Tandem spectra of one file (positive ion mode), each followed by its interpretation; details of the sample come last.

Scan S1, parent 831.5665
- 81.0703(41) (C6H9+)
- 86.0967(413) (C5H12N+)
- 87.1002(76)
- 91.9505(136)
- 146.9823(1000) (C2H5NaO4P+)
- 147.9859(78)
- 184.0739(506)
- 626.5212(135)
- 646.4855(53)
- 647.5001(135)
- 648.5034(634)
- 772.4956(112) (C42H72NNaO8P+ loss of C3H9N)
What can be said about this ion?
Best ion formula, uncertain: C45H81N2NaO8P+. Another ion of the same compound would help confirm this. (p = 0.51). Elutes at 8.3 min. CE 27.5.

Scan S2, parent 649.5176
- 67.0545(827) (C5H7+)
- 69.0704(681) (C5H9+)
- 79.0544(564) (C6H7+)
- 81.0702(1000) (C6H9+)
- 83.0859(754) (C6H11+)
- 91.0546(718) (C7H7+)
- 93.0701(773) (C7H9+)
- 95.0859(980) (C7H11+)
- 105.0703(357) (C8H9+)
- 107.0860(406) (C8H11+)
- 109.1016(489) (C8H13+)
- 121.1016(476) (C9H13+)
- 131.0861(405) (C10H11+)
- 135.1172(366) (C10H15+)
Best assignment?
Ion C43H69O4+, likely [M+H-H2O]+ of C43H70O5; structure open. Class: Glycerolipids. (p = 0.87). Elutes at 8.3 min. CE 27.5.

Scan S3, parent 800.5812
- 86.0966(40) (C5H12N+)
- 91.9497(218)
- 91.9559(42)
- 184.0740(1000) (C5H15NO4P+)
- 700.0051(41)
- 778.6793(44)
Identity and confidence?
Probably PC 36:3;O, C44H82NO9P, as [M+H]+. This scan alone may not settle the call. (p = 0.74). Elutes at 8.3 min. CE 27.5.

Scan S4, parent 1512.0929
- 184.0739(1000) (C5H15NO4P+)
- 185.0781(99)
Identity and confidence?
Probably PC 34:3, C42H78NO8P, as [2M+H]+. Another ion of the same compound would help confirm this. (p = 0.84). Elutes at 8.3 min. CE 27.5.

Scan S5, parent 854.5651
- 86.0966(418) (C5H12N+)
- 91.9491(430)
- 91.9556(160)
- 146.9822(963) (C2H5NaO4P+)
- 174.8554(63)
- 184.0741(231)
- 340.0638(67)
- 394.9066(65)
- 553.6757(84)
- 649.5228(115)
- 671.5032(1000)
- 754.6671(92)
- 795.4946(124) (C45H73NaO8P+ loss of C3H9N)
Which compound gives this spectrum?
Ion C48H82NNaO8P+, likely [M+Na]+ of C48H82NO8P; structure open. (p = 0.75). Elutes at 8.4 min. CE 27.5.

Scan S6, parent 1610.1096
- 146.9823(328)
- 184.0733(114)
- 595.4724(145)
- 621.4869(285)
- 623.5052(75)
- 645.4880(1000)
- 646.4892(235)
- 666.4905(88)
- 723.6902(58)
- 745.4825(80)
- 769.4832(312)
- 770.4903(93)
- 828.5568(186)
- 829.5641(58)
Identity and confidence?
Best ion formula, uncertain: C90H160N2NaO16P2+. Another ion of the same compound would help confirm this. Much of the strong signal is not assigned to this ion. Elutes at 8.4 min. CE 27.5.

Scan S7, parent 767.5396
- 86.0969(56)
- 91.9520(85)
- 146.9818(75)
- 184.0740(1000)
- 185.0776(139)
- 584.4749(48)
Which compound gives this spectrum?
Best ion formula, uncertain: C41H78NNaO8P+. Class: Glycerophospholipids. The selected precursor is its M+1 isotope peak. (p = 0.89) The spectrum may be mixed. Elutes at 8.4 min. CE 27.5.

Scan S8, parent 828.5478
- 86.0967(407) (C5H12N+)
- 91.9527(45)
- 146.9822(807) (C2H5NaO4P+)
- 623.5048(134)
- 645.4874(1000)
- 769.4825(120) (C43H71NaO8P+ loss of C3H9N)
What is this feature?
Ion C46H80NNaO8P+, likely [M+Na]+ of C46H80NO8P; structure open. Class: Glycerophospholipids. (p = 0.87). Elutes at 8.4 min. CE 27.5.

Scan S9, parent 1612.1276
- 184.0739(1000) (C5H15NO4P+)
- 185.0772(52)
What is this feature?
Probably PC 38:6, C46H80NO8P, as [2M+H]+. Another ion of the same compound would help confirm this. (p = 0.78). Elutes at 8.4 min. CE 27.5.

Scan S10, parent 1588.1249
- 184.0738(1000) (C5H15NO4P+)
Identity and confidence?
Best ion formula, uncertain: C90H161N2O16P2+. Elutes at 8.4 min. CE 27.5.

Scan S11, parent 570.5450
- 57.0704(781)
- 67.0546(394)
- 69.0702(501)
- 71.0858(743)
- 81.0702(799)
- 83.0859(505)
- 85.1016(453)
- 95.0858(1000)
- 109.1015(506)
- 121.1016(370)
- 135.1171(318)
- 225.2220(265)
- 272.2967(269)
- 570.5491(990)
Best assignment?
Formula candidates: C35H72NO4+ (score 0.87, explains 97%). Assuming C35H72NO4+: assigned ions: 272.2967 C17H38NO+, 225.2220 C15H29O+, 135.1171 C10H15+, 121.1016 C9H13+, 109.1015 C8H13+, 95.0858 C7H11+, 85.1016 C6H13+, 83.0859 C6H11+, 81.0702 C6H9+, 71.0858 C5H11+, 69.0702 C5H9+, 67.0546 C5H7+, 57.0704 C4H9+. Elutes at 8.4 min. CE 27.5.

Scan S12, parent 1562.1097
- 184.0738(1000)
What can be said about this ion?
Best ion formula, uncertain: C86H160N2NaO16P2+. Elutes at 8.5 min. CE 27.5.

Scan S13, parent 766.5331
- 86.0968(47) (C5H12N+)
- 91.9520(55)
- 146.9824(59) (C2H5NaO4P+)
- 184.0739(1000)
Which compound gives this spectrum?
Best ion formula, uncertain: C41H78NNaO8P+. Class: Glycerophospholipids. This scan alone may not settle the call. (p = 0.86) The spectrum may be mixed. Elutes at 8.5 min. CE 27.5.

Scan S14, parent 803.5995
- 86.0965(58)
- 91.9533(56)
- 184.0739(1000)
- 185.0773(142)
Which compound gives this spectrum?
Probably PC 36:2;O, C44H84NO9P, as [M+H]+. The selected precursor is its M+1 isotope peak. (p = 0.85). Elutes at 8.5 min. CE 27.5.

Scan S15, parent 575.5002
- 57.0703(750) (C4H9+)
- 67.0545(546) (C5H7+)
- 69.0702(331) (C5H9+)
- 71.0857(409) (C5H11+)
- 81.0701(972) (C6H9+)
- 83.0856(337) (C6H11+)
- 85.1012(316) (C6H13+)
- 91.9484(223)
- 91.9535(408)
- 95.0859(1000) (C7H11+)
- 97.1018(298) (C7H13+)
- 109.1015(582) (C8H13+)
- 123.1172(512) (C9H15+)
- 575.5038(540) (C37H67O4+ precursor)
What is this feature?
Ion C37H67O4+, likely [M+H-H2O]+ of C37H68O5; structure open. Class: Glycerolipids. (p = 0.89). Elutes at 8.5 min. CE 27.5.

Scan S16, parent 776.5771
- 184.0739(1000) (C5H15NO4P+)
Identity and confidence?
Probably PC 34:1;O, C42H82NO9P, as [M+H]+. (p = 0.74). Elutes at 8.5 min. CE 27.5.

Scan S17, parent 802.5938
- 86.0966(43) (C5H12N+)
- 184.0739(1000) (C5H15NO4P+)
Best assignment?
Probably PC 36:2;O, C44H84NO9P, as [M+H]+. This scan alone may not settle the call. (p = 0.83). Elutes at 8.5 min. CE 27.5.

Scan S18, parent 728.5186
- 86.0967(288) (C5H12N+)
- 95.0860(46) (C7H11+)
- 146.9822(1000) (C2H5NaO4P+)
- 523.4733(262)
- 545.4542(288)
- 669.4465(97) (C35H67NaO8P+ loss of C3H9N)
Annotation?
Ion C38H76NNaO8P+, likely [M+Na]+ of C38H76NO8P; structure open. Class: Glycerophospholipids. (p = 0.92). Elutes at 8.6 min. CE 27.5.

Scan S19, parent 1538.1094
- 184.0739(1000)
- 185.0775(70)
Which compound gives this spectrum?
Probably PC 34:2, C42H80NO8P, as [2M+Na]+. Another ion of the same compound would help confirm this. (p = 0.90). Elutes at 8.6 min. CE 27.5.

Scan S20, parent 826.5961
- 86.0970(46) (C5H12N+)
- 91.9479(53)
- 91.9544(83)
- 184.0739(1000) (C5H15NO4P+)
What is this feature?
Probably PC 38:4;O, C46H84NO9P, as [M+H]+. This scan alone may not settle the call. (p = 0.74). Elutes at 8.6 min. CE 27.5.

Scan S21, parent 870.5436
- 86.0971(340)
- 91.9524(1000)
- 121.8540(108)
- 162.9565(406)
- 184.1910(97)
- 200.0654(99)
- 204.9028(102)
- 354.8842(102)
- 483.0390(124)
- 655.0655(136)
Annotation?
Best ion formula, uncertain: C48H82KNO8P+. Another ion of the same compound would help confirm this. Much of the strong signal is not assigned to this ion. Elutes at 8.6 min. CE 27.5.

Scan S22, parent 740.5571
- 86.0966(42) (C5H12N+)
- 184.0740(1000) (C5H15NO4P+)
- 185.0775(254)
- 186.0785(108)
What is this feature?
Probably PC O-34:4, C42H78NO7P, as [M+H]+. (p = 0.83) The spectrum may be mixed. Elutes at 8.7 min. CE 27.5.

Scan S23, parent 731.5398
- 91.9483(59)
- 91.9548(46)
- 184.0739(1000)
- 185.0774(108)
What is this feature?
Best ion formula, uncertain: C40H77NO8P+. Class: Glycerophospholipids. The selected precursor is its M+1 isotope peak. (p = 0.87). Elutes at 8.7 min. CE 27.5.

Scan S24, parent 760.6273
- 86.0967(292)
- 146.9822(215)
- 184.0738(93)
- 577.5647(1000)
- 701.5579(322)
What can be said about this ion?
Best ion formula, uncertain: C43H87NO7P+. This scan alone may not settle the call. Elutes at 8.7 min. CE 27.5.

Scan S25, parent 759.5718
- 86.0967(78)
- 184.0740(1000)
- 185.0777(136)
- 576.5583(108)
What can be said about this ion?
Probably PC 34:2, C42H80NO8P, as [M+H]+. The selected precursor is its M+1 isotope peak. (p = 0.79). Elutes at 8.7 min. CE 27.5.

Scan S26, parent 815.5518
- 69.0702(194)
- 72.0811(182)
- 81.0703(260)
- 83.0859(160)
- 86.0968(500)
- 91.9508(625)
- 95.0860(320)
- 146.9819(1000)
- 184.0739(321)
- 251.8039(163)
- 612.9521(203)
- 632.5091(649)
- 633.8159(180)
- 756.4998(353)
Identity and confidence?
Low-mass fragments fit 95.0860 C7H11+, 86.0968 C5H12N+, 83.0859 C6H11+, 81.0703 C6H9+, 72.0811 C4H10N+, 69.0702 C5H9+. Elutes at 8.7 min. CE 27.5.

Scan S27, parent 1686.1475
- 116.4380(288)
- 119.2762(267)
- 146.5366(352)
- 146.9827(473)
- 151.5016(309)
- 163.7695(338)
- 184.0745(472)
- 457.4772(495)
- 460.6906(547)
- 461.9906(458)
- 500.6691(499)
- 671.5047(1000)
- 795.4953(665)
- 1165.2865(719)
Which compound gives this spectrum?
Ion formula C96H164N2NaO16P2+; adduct and structure open. Another ion of the same compound would help confirm this. Much of the strong signal is not assigned to this ion. Elutes at 8.7 min. CE 27.5.

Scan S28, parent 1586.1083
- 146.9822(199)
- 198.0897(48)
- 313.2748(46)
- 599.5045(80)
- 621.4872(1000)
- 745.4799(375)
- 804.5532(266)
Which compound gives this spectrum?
Ion formula C88H160N2NaO16P2+; adduct and structure open. Another ion of the same compound would help confirm this. Much of the strong signal is not assigned to this ion. Elutes at 8.8 min. CE 27.5.

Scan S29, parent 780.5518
- 81.0702(43) (C6H9+)
- 86.0967(301) (C5H12N+)
- 91.9539(80)
- 146.9822(816)
- 184.0739(1000) (C5H15NO4P+)
- 575.5048(163) (C37H67O4+)
- 597.4883(368)
- 721.4771(73) (C41H70O8P+ loss of C3H9N)
What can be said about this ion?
Probably PC 36:5, C44H78NO8P, as [M+H]+. (p = 0.80). Elutes at 8.8 min. CE 27.5.

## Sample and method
Mass spectrometer: Thermo Q Exactive Orbitrap
Run type: pooled QC
This injection: chromatography: Reversed phase; Thermo Acclaim C30 (150 x 2.1mm,3um); material: Blood (plasma)
Dataset: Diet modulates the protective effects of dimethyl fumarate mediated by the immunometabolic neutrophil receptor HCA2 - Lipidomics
